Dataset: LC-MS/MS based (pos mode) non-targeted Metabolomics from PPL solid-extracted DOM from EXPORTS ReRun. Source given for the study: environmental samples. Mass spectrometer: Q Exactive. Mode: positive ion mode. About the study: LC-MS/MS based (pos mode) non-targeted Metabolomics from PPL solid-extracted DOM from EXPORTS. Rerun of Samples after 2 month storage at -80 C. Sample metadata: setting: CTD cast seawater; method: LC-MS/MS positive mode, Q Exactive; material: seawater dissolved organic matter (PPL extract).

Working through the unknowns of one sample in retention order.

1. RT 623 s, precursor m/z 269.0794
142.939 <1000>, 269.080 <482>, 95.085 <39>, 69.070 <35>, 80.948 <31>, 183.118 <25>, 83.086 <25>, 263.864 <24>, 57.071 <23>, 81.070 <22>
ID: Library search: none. Tentative formulas, best first: C12H22KS2+ (score 0.08, explains 61%).

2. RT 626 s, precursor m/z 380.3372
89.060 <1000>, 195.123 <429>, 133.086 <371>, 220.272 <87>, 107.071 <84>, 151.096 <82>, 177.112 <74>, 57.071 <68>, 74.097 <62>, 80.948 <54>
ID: [M+NH4]+ of C20H42O5; a weak lead is 3,6,9,12-Tetraoxatetracosan-1-ol, CCCCCCCCCCCCOCCOCCOCCOCCO or something close to it.
Structure candidates for C20H42O5 [M+NH4]+, most likely first: 3,6,9,12-Tetraoxatetracosan-1-ol, CCCCCCCCCCCCOCCOCCOCCOCCO: 0.68; 2-[2-[2-(2-dodecan-2-yloxyethoxy)ethoxy]ethoxy]ethanol, CCCCCCCCCCC(C)OCCOCCOCCOCCO: 0.09; 2-[2-[2-(2-dodecan-3-yloxyethoxy)ethoxy]ethoxy]ethanol, CCCCCCCCCC(CC)OCCOCCOCCOCCO: 0.06; not listed: 0.17
Annotated peaks: 195.123 C8H19O5+; 151.096 C6H15O4+; 107.071 C4H11O3+; 57.071 C4H9+

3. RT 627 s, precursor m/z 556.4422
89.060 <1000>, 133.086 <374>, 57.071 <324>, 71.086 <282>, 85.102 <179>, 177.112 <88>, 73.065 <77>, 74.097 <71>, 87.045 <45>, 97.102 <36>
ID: [M+NH4]+ of C28H58O9; probably Octaethylene glycol monododecyl ether, CCCCCCCCCCCCOCCOCCOCCOCCOCCOCCOCCOCCO or a near isomer. Likely class: Organooxygen compounds.
Structure candidates for C28H58O9 [M+NH4]+, most likely first: Octaethylene glycol monododecyl ether, CCCCCCCCCCCCOCCOCCOCCOCCOCCOCCOCCOCCO: 0.74; not listed: 0.26
Annotated peaks: 177.112 C8H17O4+; 133.086 C6H13O3+; 89.060 C4H9O2+; 87.045 C4H7O2+; 85.102 C6H13+; 73.065 C4H9O+; 71.086 C5H11+; 57.071 C4H9+

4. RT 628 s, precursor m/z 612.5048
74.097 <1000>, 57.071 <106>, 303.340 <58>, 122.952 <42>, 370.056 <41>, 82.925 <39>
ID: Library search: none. Formula: undetermined. Small ions: 74.097 C4H12N+, 57.071 C4H9+.

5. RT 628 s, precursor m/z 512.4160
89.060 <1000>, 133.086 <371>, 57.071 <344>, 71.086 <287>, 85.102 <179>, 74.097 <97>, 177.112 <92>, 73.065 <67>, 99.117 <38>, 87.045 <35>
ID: [M+NH4]+ of C26H54O8; a weak lead is Dodecylheptaglycol, CCCCCCCCCCCCOCCOCCOCCOCCOCCOCCOCCO or something close to it. Likely class: Organooxygen compounds.
Structure candidates for C26H54O8 [M+NH4]+, most likely first: Dodecylheptaglycol, CCCCCCCCCCCCOCCOCCOCCOCCOCCOCCOCCO: 0.53; not listed: 0.47
Annotated peaks: 177.112 C8H17O4+; 133.086 C6H13O3+; 89.060 C4H9O2+; 85.102 C6H13+; 73.065 C4H9O+; 71.086 C5H11+; 57.071 C4H9+

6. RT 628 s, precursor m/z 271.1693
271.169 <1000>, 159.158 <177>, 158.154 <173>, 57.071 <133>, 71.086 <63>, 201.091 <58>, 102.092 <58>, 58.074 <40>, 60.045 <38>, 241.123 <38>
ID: Best ion formula, uncertain: C18H23O2+. Another ion of the same compound would help confirm this.

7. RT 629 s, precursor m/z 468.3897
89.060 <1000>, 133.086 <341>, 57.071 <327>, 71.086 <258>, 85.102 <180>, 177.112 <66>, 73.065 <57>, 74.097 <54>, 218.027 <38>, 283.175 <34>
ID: [M+NH4]+ of C24H50O7; a weak lead is Hexaethylene glycol monododecyl ether, CCCCCCCCCCCCOCCOCCOCCOCCOCCOCCO or something close to it.
Structure candidates for C24H50O7 [M+NH4]+, most likely first: Hexaethylene glycol monododecyl ether, CCCCCCCCCCCCOCCOCCOCCOCCOCCOCCO: 0.57; not listed: 0.43
Annotated peaks: 85.102 C6H13+; 73.065 C4H9O+; 71.086 C5H11+; 57.071 C4H9+

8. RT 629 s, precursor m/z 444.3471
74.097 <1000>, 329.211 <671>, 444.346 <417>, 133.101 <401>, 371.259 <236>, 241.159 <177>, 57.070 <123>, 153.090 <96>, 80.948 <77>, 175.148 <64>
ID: Likely formula C28H45NO3 ([M+H]+, ion C28H46NO3+).
Structure candidates for C28H45NO3 [M+H]+, most likely first: CC(C)CNC(=O)CCC(C)C1CCC2C3C(=O)CC4CC(=O)CCC4(C)C3CCC12C (in silico): 0.15; CC1CC2NC(=O)C=CC2(C)C2CCC3(C)C(C(C)CCC(=O)OC(C)(C)C)CCC3C12: 0.03; not listed: 0.82
Annotated peaks: 444.346 precursor; 371.259 C24H35O3+ loss of C4H11N; 241.159 C17H21O+; 175.148 C13H19+; 153.090 C9H13O2+; 133.101 C10H13+; 74.097 C4H12N+; 57.070 C4H9+

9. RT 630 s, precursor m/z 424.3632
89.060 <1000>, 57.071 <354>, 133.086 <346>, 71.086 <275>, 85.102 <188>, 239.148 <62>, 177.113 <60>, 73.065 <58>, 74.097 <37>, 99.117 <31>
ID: [M+NH4]+ of C22H46O6; a weak lead is Laureth-5, CCCCCCCCCCCCOCCOCCOCCOCCOCCO or something close to it. Likely class: Organooxygen compounds.
Structure candidates for C22H46O6 [M+NH4]+, most likely first: Laureth-5, CCCCCCCCCCCCOCCOCCOCCOCCOCCO: 0.69; CCCCCC(C)CCCCCOCCOCCOCCOCCOCCO: 0.07; CCCCCCCCC(C)CCOCCOCCOCCOCCOCCO: 0.06; CCCCCCC(C)CCCCOCCOCCOCCOCCOCCO: 0.03; not listed: 0.15
Annotated peaks: 85.102 C6H13+; 73.065 C4H9O+; 71.086 C5H11+; 57.071 C4H9+

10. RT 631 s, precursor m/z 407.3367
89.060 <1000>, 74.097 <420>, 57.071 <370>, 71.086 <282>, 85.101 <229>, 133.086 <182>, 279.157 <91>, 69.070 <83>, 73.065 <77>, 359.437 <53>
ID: [M+H]+ of C22H46O6; probably Laureth-5, CCCCCCCCCCCCOCCOCCOCCOCCOCCO or a near isomer.
Structure candidates for C22H46O6 [M+H]+, most likely first: Laureth-5, CCCCCCCCCCCCOCCOCCOCCOCCOCCO: 0.86; not listed: 0.14
Annotated peaks: 85.101 C6H13+; 73.065 C4H9O+; 71.086 C5H11+; 69.070 C5H9+; 57.071 C4H9+

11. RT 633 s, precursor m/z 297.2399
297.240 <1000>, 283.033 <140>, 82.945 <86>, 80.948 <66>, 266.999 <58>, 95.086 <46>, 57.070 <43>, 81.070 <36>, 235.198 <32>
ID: Likely siloxane background ion. A better scan would help confirm this.

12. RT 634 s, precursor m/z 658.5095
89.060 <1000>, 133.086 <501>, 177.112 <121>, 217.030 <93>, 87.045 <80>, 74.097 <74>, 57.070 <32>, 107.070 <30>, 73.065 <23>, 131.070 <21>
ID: Likely formula C33H68O11 ([M+NH4]+, ion C33H72NO11+). Likely class: Organooxygen compounds.
Structure candidates for C33H68O11 [M+NH4]+, most likely first: C13-Alcohol-10-ethoxylate, CCCCCCCCCCCCCOCCOCCOCCOCCOCCOCCOCCOCCOCCOCCO: 0.23; CCCCCCCCCCCC(C)OCCOCCOCCOCCOCCOCCOCCOCCOCCOCCO: 0.20; CC(C)CCCCCCCCCCOCCOCCOCCOCCOCCOCCOCCOCCOCCOCCO: 0.05; not listed: 0.52
Annotated peaks: 177.112 C8H17O4+; 133.086 C6H13O3+; 89.060 C4H9O2+; 87.045 C4H7O2+

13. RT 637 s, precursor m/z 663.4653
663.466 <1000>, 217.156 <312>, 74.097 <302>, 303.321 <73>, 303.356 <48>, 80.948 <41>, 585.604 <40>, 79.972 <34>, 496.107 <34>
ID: Ion formula C33H68NaO11+; adduct and structure open. Another ion of the same compound would help confirm this.

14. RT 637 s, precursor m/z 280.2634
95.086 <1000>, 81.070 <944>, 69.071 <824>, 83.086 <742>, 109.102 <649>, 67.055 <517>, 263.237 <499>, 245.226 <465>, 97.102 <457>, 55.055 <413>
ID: Tentatively the lipid FA 18:2 amide (C18H33NO, [M+H]+).
Annotated peaks: 263.237 C18H31O+ loss of NH3; 245.226 C18H29+ loss of H2O + NH3; 109.102 C8H13+; 97.102 C7H13+; 95.086 C7H11+; 83.086 C6H11+; 81.070 C6H9+; 69.071 C5H9+; 67.055 C5H7+; 55.055 C4H7+

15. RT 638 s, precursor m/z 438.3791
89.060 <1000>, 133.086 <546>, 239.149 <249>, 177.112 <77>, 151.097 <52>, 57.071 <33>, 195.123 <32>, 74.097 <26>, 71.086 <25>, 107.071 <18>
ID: Likely formula C23H48O6 ([M+NH4]+, ion C23H52NO6+). Likely class: Organooxygen compounds.
Structure candidates for C23H48O6 [M+NH4]+, most likely first: 2-[2-[2-[2-(2-tridecoxyethoxy)ethoxy]ethoxy]ethoxy]ethanol, CCCCCCCCCCCCCOCCOCCOCCOCCOCCO: 0.20; CCCCCCCCCCCC(C)OCCOCCOCCOCCOCCO (in silico): 0.11; not listed: 0.69
Annotated peaks: 239.149 C10H23O6+; 151.097 C6H15O4+

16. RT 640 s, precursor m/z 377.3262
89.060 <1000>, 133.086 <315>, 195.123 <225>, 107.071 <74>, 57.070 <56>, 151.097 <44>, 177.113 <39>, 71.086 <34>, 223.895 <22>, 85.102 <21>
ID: [M+H]+ of C21H44O5; a weak lead is 2-[2-[2-(2-tridecoxyethoxy)ethoxy]ethoxy]ethanol, CCCCCCCCCCCCCOCCOCCOCCOCCO or something close to it.
Structure candidates for C21H44O5 [M+H]+, most likely first: 2-[2-[2-(2-tridecoxyethoxy)ethoxy]ethoxy]ethanol, CCCCCCCCCCCCCOCCOCCOCCOCCO: 0.58; not listed: 0.42
Annotated peaks: 195.123 C8H19O5+; 151.097 C6H15O4+; 107.071 C4H11O3+; 57.070 C4H9+

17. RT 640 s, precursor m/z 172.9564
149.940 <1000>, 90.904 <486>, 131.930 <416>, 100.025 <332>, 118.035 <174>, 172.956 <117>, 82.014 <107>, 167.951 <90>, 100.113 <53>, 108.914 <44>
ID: Likely inorganic or metal-containing ion.

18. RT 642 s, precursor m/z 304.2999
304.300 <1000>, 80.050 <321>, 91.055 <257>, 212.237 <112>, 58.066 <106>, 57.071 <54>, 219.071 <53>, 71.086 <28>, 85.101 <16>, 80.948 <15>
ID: [M]+ of C21H38N; probably Benzododecinium, CCCCCCCCCCCC[N+](C)(C)Cc1ccccc1 or a near isomer.
Structure candidates for C21H38N [M]+, most likely first: Benzododecinium, CCCCCCCCCCCC[N+](C)(C)Cc1ccccc1: 0.70; Cetylpyridinium, CCCCCCCCCCCCCCCC[n+]1ccccc1: 0.06; not listed: 0.24
Annotated peaks: 304.300 precursor; 212.237 C14H30N+ loss of C7H8; 91.055 C7H7+; 85.101 C6H13+; 80.050 C5H6N+; 71.086 C5H11+; 58.066 C3H8N+; 57.071 C4H9+

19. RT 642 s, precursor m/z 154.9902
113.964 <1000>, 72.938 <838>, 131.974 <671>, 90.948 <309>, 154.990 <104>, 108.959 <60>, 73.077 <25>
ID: Likely inorganic or metal-containing ion.

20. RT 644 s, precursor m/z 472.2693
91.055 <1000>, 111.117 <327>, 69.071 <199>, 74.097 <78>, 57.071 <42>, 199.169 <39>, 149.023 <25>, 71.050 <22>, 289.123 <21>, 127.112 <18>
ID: [M+NH4]+ of C27H34O6; a weak lead is CC(C)C(=O)OCC(C)(C)C(OC(=O)c1ccccc1C(=O)OCc1ccccc1)C(C)C or something close to it.
Structure candidates for C27H34O6 [M+NH4]+, most likely first: CC(C)C(=O)OCC(C)(C)C(OC(=O)c1ccccc1C(=O)OCc1ccccc1)C(C)C: 0.51; CCC(OC(=O)C(C)C)C(C)C(C)(C)OC(=O)c1ccccc1C(=O)OCc1ccccc1: 0.03; not listed: 0.46
Annotated peaks: 111.117 C8H15+; 91.055 C7H7+; 69.071 C5H9+; 57.071 C4H9+

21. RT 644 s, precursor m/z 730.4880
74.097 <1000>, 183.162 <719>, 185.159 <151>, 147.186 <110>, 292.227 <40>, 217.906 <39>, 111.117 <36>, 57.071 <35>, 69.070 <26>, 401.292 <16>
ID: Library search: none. Tentative formulas, best first: C42H68NO9+ (score 0.25, explains 62%). Small ions: 74.097 C4H12N+.

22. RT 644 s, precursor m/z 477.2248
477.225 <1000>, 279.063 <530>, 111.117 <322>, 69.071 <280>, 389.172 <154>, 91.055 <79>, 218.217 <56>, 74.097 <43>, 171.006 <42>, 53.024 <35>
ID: [M+Na]+ of C27H34O6; a weak lead is CC(C)C(=O)OCC(C)(C)C(OC(=O)c1ccccc1C(=O)OCc1ccccc1)C(C)C or something close to it.
Structure candidates for C27H34O6 [M+Na]+, most likely first: CC(C)C(=O)OCC(C)(C)C(OC(=O)c1ccccc1C(=O)OCc1ccccc1)C(C)C: 0.52; CCCC(=O)OCC(C)(C)C(OC(=O)c1ccccc1C(=O)OCc1ccccc1)C(C)C: 0.06; not listed: 0.42
Annotated peaks: 477.225 precursor; 279.063 C15H12NaO4+; 111.117 C8H15+; 91.055 C7H7+; 69.071 C5H9+

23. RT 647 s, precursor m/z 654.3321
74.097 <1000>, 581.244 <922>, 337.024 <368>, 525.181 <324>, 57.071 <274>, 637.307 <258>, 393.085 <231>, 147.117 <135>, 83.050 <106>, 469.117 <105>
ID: Best ion formula, uncertain: C33H54NO8P2+. A better scan would help confirm this.
Annotated peaks: 637.307 C33H51O8P2+ loss of NH3; 581.244 C29H43O8P2+ loss of C4H11N; 525.181 C25H35O8P2+; 337.024 C11H15O8P2+; 147.117 C11H15+; 83.050 C5H7O+; 57.071 C4H9+

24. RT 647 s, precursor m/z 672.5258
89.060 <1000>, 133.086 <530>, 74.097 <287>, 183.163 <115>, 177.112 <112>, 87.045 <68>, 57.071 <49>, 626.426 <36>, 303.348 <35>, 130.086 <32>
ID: Best ion formula, uncertain: C34H74NO11+. Likely class: Organooxygen compounds.
Annotated peaks: 177.112 C8H17O4+; 133.086 C6H13O3+; 89.060 C4H9O2+; 87.045 C4H7O2+; 57.071 C4H9+

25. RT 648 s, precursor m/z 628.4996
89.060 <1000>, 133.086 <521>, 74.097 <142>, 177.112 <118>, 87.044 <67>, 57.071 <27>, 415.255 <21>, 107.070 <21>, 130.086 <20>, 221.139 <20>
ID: [M+NH4]+ of C32H66O10; a weak lead is CCCCCCCCCCCCCCOCCOCCOCCOCCOCCOCCOCCOCCOCCO or something close to it.
Structure candidates for C32H66O10 [M+NH4]+, most likely first: CCCCCCCCCCCCCCOCCOCCOCCOCCOCCOCCOCCOCCOCCO: 0.65; not listed: 0.35
Annotated peaks: 177.112 C8H17O4+; 133.086 C6H13O3+; 89.060 C4H9O2+; 87.044 C4H7O2+

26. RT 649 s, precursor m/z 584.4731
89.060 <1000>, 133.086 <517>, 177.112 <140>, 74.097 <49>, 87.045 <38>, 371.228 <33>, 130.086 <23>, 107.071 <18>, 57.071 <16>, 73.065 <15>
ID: [M+NH4]+ of C30H62O9; a weak lead is CCCCCCCCCCCCCCOCCOCCOCCOCCOCCOCCOCCOCCO or something close to it. Likely class: Organooxygen compounds.
Structure candidates for C30H62O9 [M+NH4]+, most likely first: CCCCCCCCCCCCCCOCCOCCOCCOCCOCCOCCOCCOCCO: 0.60; not listed: 0.40
Annotated peaks: 177.112 C8H17O4+; 133.086 C6H13O3+; 89.060 C4H9O2+

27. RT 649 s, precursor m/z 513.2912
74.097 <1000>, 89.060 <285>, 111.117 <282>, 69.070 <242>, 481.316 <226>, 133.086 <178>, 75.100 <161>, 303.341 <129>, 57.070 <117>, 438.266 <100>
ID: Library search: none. Formula: undetermined. Small ions: 111.117 C8H15+, 89.060 C4H9O2+, 74.097 C4H12N+, 69.070 C5H9+, 57.070 C4H9+.

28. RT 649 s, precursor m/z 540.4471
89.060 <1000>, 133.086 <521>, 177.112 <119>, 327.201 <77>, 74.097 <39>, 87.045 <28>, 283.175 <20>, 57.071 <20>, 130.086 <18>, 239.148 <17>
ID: [M+NH4]+ of C28H58O8; a weak lead is CCCCCCCCCCCCCCOCCOCCOCCOCCOCCOCCOCCO or something close to it. Likely class: Organooxygen compounds.
Structure candidates for C28H58O8 [M+NH4]+, most likely first: CCCCCCCCCCCCCCOCCOCCOCCOCCOCCOCCOCCO: 0.60; not listed: 0.40

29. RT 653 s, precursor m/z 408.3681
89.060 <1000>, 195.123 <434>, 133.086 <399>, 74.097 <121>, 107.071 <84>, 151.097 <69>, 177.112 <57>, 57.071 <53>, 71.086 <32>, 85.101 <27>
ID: [M+NH4]+ of C22H46O5; a weak lead is 2-[2-[2-(2-tetradecoxyethoxy)ethoxy]ethoxy]ethanol, CCCCCCCCCCCCCCOCCOCCOCCOCCO or something close to it. Likely class: Organooxygen compounds.
Structure candidates for C22H46O5 [M+NH4]+, most likely first: 2-[2-[2-(2-tetradecoxyethoxy)ethoxy]ethoxy]ethanol, CCCCCCCCCCCCCCOCCOCCOCCOCCO: 0.65; not listed: 0.35
Annotated peaks: 195.123 C8H19O5+; 151.097 C6H15O4+; 107.071 C4H11O3+; 57.071 C4H9+

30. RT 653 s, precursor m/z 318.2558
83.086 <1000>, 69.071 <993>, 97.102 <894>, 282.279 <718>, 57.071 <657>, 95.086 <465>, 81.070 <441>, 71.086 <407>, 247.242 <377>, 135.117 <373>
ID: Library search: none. Formula: undetermined. Precursor loses HCl to 282.279. Small ions: 135.117 C10H15+, 97.102 C7H13+, 95.086 C7H11+, 83.086 C6H11+, 81.070 C6H9+, 71.086 C5H11+, 69.071 C5H9+.
